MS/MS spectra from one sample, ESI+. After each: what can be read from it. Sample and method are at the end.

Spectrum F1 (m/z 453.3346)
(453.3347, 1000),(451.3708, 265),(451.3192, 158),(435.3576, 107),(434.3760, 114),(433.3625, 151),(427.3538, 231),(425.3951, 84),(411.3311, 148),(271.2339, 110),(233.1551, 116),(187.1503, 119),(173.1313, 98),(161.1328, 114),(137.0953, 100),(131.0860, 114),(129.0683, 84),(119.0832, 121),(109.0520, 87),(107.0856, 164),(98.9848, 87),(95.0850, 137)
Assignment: Fragments with one fitting formula: 161.1328 C12H17+, 131.0860 C10H11+, 107.0856 C8H11+, 95.0850 C7H11+. Eluted at 7.8 min.

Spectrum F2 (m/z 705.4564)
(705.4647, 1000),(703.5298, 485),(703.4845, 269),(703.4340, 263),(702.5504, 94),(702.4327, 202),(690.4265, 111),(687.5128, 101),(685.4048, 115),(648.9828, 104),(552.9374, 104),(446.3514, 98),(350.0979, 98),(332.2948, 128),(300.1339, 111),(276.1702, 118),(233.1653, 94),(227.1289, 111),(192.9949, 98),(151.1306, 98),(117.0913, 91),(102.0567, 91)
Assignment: Fragments with one fitting formula: 117.0913 C6H13O2+. Eluted at 8.0 min.

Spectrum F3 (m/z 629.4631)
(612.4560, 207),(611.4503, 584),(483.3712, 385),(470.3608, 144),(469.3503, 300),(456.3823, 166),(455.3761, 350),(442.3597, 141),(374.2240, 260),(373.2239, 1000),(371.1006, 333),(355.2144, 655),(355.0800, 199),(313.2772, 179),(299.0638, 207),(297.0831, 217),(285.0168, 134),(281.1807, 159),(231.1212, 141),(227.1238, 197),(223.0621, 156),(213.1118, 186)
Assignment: Neutral losses: H2O to 611.4503. Eluted at 8.0 min.

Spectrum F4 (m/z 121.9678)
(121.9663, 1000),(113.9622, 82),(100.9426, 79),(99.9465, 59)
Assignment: Reads as inorganic or metal-containing ion. Estimated probability 0.80. Eluted at 9.2 min.
